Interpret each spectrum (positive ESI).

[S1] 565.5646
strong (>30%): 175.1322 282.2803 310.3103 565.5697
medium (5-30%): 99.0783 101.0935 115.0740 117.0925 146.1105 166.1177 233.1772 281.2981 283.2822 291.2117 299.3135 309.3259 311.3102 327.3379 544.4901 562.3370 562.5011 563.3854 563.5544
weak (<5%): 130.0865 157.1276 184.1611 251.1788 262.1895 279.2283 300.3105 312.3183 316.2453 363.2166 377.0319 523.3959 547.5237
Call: Ion formula probably C36H73N2O2+. This scan alone may not settle the call. Retention 9.0 min.

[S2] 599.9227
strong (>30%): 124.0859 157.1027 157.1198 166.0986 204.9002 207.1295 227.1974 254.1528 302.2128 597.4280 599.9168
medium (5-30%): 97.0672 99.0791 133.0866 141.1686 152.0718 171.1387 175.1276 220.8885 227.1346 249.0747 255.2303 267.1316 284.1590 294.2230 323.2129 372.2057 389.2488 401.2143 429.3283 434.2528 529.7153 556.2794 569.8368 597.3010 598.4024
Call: Small ions: 133.0866 C6H13O3+, 124.0859 C6H10N3+. Formula: undetermined. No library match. Retention 9.0 min.

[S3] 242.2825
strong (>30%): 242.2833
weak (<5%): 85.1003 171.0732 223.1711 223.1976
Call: Composition C16H36N+; not identified further. This scan alone may not settle the call. Retention 9.0 min.

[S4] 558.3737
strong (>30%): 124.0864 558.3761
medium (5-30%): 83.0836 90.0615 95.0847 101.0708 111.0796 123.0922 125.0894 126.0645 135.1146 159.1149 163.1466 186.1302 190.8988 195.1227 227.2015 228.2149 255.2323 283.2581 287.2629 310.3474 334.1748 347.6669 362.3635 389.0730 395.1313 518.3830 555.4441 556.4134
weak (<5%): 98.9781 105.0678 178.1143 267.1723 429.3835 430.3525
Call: Small ions: 124.0864 C6H10N3+, 123.0922 C7H11N2+, 101.0708 C4H9N2O+, 95.0847 C7H11+. Formula: undetermined. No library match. Retention 9.1 min.

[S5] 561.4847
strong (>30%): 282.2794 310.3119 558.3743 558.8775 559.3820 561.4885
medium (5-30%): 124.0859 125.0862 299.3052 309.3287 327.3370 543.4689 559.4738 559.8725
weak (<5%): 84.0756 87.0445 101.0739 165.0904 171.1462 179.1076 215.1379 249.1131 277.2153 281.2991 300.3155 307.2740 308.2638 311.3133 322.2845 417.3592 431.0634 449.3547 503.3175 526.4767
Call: Ion formula probably C36H65O4+. This scan alone may not settle the call. Some main peaks are unassigned, so the spectrum may be mixed. Retention 9.1 min.

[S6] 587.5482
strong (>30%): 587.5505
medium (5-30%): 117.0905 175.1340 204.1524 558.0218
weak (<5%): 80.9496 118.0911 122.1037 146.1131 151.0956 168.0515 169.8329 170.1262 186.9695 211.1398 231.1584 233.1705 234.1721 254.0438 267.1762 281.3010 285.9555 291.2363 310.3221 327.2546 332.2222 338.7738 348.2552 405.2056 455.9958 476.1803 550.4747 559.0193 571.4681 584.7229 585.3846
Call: Ion formula probably C36H72N2NaO2+. Another ion of the same compound would help confirm this. Retention 9.1 min.

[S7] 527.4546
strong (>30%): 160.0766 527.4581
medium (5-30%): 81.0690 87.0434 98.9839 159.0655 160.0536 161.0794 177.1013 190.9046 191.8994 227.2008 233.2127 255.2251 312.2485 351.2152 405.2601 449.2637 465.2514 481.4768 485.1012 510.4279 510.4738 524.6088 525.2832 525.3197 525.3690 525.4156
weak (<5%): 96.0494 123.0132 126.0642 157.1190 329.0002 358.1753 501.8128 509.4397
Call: Ion formula probably C34H59N2O2+. Retention 9.1 min.

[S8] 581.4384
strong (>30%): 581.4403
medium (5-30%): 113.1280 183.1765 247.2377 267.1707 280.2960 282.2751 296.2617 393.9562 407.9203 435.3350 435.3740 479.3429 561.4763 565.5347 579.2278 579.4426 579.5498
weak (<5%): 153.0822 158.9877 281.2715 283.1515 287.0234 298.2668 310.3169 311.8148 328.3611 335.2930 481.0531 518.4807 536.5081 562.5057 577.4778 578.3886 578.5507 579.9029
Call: Ion formula probably C32H62NaO7+. Another ion of the same compound would help confirm this. Retention 9.2 min.

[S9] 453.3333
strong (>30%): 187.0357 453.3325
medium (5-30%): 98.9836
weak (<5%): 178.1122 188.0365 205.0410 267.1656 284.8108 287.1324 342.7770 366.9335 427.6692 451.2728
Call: Ion formula probably C30H45O3+. This scan alone may not settle the call. Retention 9.2 min.

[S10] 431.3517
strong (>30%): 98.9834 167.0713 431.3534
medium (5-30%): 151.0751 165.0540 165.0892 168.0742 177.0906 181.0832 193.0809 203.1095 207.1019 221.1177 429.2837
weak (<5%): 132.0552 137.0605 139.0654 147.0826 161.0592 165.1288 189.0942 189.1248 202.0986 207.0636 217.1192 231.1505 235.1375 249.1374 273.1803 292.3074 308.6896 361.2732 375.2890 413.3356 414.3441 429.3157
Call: Ion formula probably C28H47O3+. This scan alone may not settle the call. Retention 9.2 min.

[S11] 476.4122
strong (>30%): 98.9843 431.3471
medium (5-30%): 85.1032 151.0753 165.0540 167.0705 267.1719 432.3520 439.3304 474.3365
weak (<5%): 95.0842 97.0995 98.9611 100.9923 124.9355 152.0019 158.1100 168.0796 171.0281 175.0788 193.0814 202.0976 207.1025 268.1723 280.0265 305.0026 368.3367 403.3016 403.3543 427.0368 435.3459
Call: Ion formula probably C30H54NO3+. This scan alone may not settle the call. Some main peaks are unassigned, so the spectrum may be mixed. Retention 9.2 min.

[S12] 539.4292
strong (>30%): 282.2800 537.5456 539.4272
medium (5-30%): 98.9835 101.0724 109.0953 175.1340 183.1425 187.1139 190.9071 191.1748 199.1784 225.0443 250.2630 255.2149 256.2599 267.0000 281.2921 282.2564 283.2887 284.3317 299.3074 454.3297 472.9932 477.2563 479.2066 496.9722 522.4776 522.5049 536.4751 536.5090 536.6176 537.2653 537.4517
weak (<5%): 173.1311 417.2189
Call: Ion formula probably C32H59O6+. This spectrum alone may not be enough to confirm it. Retention 9.2 min.

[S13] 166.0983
strong (>30%): 124.0870 [C6H10N3+] 166.0978 [C8H12N3O+ precursor]
medium (5-30%): 84.0440 [C4H6NO+] 125.0852
weak (<5%): 85.0460 103.0380 105.0749 148.0818 149.0773
Call: Ion formula probably C8H12N3O+. This scan alone may not settle the call. (p = 0.70). Retention 9.2 min.

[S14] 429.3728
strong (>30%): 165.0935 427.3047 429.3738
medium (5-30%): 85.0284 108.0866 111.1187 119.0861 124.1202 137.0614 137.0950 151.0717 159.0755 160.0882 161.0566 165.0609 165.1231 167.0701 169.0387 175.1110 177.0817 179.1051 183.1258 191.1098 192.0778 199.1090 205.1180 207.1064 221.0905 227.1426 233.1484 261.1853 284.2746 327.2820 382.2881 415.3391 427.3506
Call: Ion formula probably C29H49O2+. Some main peaks are unassigned, so the spectrum may be mixed. Retention 9.3 min.

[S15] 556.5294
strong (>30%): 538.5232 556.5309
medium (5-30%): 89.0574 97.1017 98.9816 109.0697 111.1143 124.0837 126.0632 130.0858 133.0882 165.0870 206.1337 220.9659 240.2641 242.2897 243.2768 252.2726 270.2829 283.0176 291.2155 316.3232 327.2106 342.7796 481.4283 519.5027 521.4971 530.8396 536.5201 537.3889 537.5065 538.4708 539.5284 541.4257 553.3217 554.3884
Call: Composition C34H70NO4+; not identified further. This scan alone may not settle the call. Retention 9.3 min.

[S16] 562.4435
strong (>30%): 282.2803 [C18H36NO+] 310.3112 [C20H40NO+] 562.4439 [C32H61NNaO5+ precursor]
medium (5-30%): 109.1052 124.0867 193.1670 251.1981 [C14H28NaO2+] 281.2927 283.2805 299.3047 309.3249 311.3160 319.2486 [C17H35O5+] 327.3352 392.3535 [C25H46NO2+] 419.3567 463.3945 515.3480 526.4901 544.4864 559.3788 559.5151 560.3853 560.5204
weak (<5%): 87.0434 [C4H7O2+] 97.0651 [C6H9O+] 126.1013 139.1189 219.2125 257.2305 357.2813 405.3893 436.3223 517.3137 559.2758 559.4649
Call: Ion formula probably C32H61NNaO5+. Another ion of the same compound would help confirm this. (p = 0.69). Retention 9.3 min.

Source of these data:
Species: Homo sapiens
Mass spectrometer: maXis impact HD
Study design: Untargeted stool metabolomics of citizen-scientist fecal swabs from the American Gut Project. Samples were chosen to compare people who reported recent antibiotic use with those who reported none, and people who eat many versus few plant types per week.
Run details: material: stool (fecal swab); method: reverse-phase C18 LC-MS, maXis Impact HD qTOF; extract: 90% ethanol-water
Title: American Gut Phase 1 - Metabolomics
Keywords: human, stool, fecal, metabolome
